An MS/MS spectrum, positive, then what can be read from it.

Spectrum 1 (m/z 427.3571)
93.0761   127 / 95.0873   81 / 98.0968   130 / 106.0608   90 / 107.0866   76 [C8H11+] / 109.1013   76 [C8H13+] / 110.0726   81 / 120.0806   73 / 126.0157   73 / 126.0537   90 / 131.0820   105 / 135.1108   90 / 143.0700   88 / 147.1200   85 / 148.1230   81 / 149.0967   999 [C10H13O+] / 150.0998   76 / 151.0799   90 / 157.1013   78 [C12H13+] / 169.1007   81 [C13H13+] / 184.1264   83 / 188.1555   73 / 189.1292   85 / 199.1534   64 / 201.1648   81 [C15H21+] / 203.1723   73 / 207.1133   71 / 207.1885   73 / 225.0885   71 / 239.1785   73 [C18H23+] / 268.0282   78 / 287.1357   105 / 304.1096   105 / 333.6812   88 / 335.2727   90 / 354.3214   76
ID: Best ion formula, uncertain: C29H47O2+. Estimated probability 0.82. It comes off at 203 s.
Ranked candidates: Cholesta-3,5-dien-3-ol acetate, CC(=O)OC1=CC2=CCC3C(CCC4(C)C(C(C)CCCC(C)C)CCC34)C2(C)CC1 as [M+H]+ (15%) | CC(CCCC(C)(C)O)C1CCC2C(=CC=C3CC(O)C(CCCO)C(O)C3)CCCC21C as [M+H-2H2O]+ (5%) | CC(CCCC(C)(C)O)C1CCC2C(=CC=C3CC(O)C4=CCCC4C3)CCCC21C as [M+H]+ (3%) | something else (77%)

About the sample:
Organism: Mus musculus
Mass spectrometer: impact
Study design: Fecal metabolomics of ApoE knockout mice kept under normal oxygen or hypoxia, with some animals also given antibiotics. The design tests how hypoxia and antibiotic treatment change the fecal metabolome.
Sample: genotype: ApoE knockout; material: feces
Title: ApoE-Knockout Mice Hypoxia Antibiotics
